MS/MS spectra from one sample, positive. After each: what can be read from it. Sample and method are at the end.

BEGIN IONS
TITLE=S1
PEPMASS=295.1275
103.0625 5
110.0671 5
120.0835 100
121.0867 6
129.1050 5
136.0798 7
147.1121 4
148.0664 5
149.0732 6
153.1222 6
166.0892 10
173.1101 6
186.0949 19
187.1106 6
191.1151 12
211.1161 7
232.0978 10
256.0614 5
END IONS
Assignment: Tentative composition C14H19N2O5+. Much of the strong signal is not assigned to this ion. RT 1.5 min.

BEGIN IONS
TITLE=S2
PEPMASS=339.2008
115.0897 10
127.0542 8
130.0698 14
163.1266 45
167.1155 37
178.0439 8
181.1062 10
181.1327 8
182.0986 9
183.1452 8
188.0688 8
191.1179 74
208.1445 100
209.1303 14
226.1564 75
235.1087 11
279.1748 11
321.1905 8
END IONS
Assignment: Ranked ion formulas (unconfirmed): C16H27N4O4+ (score 0.51, explains 71%). If right, neutral C16H26N4O4, [M+H]+. Under C16H27N4O4+: fragment formulas: 321.1905 C16H25N4O3+, 235.1087 C12H15N2O3+, 226.1564 C11H20N3O2+, 209.1303 C11H17N2O2+, 208.1445 C11H18N3O+, 191.1179 C11H15N2O+, 188.0688 C6H10N3O4+, 182.0986 C13H12N+, 181.1327 C10H17N2O+, 167.1155 C4H15N4O3+, 127.0542 C10H7+. RT 2.7 min.

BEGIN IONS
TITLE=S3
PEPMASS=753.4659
96.0941 15
111.1199 8
123.1190 9
155.0128 11
195.0054 8
198.9741 100
199.9747 9
216.9830 19
239.2323 9
299.2543 15
475.2352 8
509.4663 10 C34H62NaO+
537.4887 59
538.4927 22
565.5099 12
579.5325 61 C37H71O4+
580.5310 27
753.4698 61 precursor
END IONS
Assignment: Tentative composition C39H71NaO10P+. Confidence 0.58. RT 8.8 min.

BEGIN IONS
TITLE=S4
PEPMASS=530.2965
98.1064 7
127.0875 35 C6H11N2O+
129.1054 10
155.0825 36 C7H11N2O2+
173.1143 6
229.1555 100 C11H21N2O3+
230.1583 37
242.0538 9 C7H8N5O5+
245.1290 10 C14H17N2O2+
250.0830 8 C11H12N3O4+
261.1554 8 C10H21N4O4+
296.1540 9 C16H18N5O+
302.1519 11 C16H20N3O3+
316.1075 8 C14H14N5O4+
327.1766 8 C24H23O+
331.2019 7 C19H27N2O3+
333.2233 8 C24H29O+
393.1998 8 C20H29N2O6+
END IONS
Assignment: Likely formula C27H39N5O6 ([M+H]+, ion C27H40N5O6+). Likely class: Polypeptides. A better scan would help confirm this. Confidence 0.93. RT 3.5 min.
Ranked candidates for C27H39N5O6 [M+H]+: CCC(C)C(NC(=O)C1CCCN1C(=O)C(Cc1ccccc1)NC(=O)C1CCCN1C(=O)CN)C(=O)O (0.44) | CC(C)CC(NC(=O)C1CCCN1C(=O)C(Cc1ccccc1)NC(=O)C1CCCN1C(=O)CN)C(=O)O (0.19) | not listed (0.37)

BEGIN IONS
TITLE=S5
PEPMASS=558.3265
126.0613 7
162.0466 6
168.1270 6
170.1388 8
171.1475 23
179.0729 6
199.1448 8 C10H19N2O2+
204.0560 6
209.1377 6
233.1277 6
252.1162 6
260.1248 6 C10H18N3O5+
263.1385 100
264.1408 7
360.1914 72
361.1926 8
380.1802 6 C18H26N3O6+
544.2200 6
END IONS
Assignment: Tentative composition C29H44N5O6+. Confidence 0.60. RT 3.4 min.

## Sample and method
Species: Bacillus subtilis
Mass spectrometer: maXis
Genotype: morphotype S
Strain: EA-CB0015
Dataset: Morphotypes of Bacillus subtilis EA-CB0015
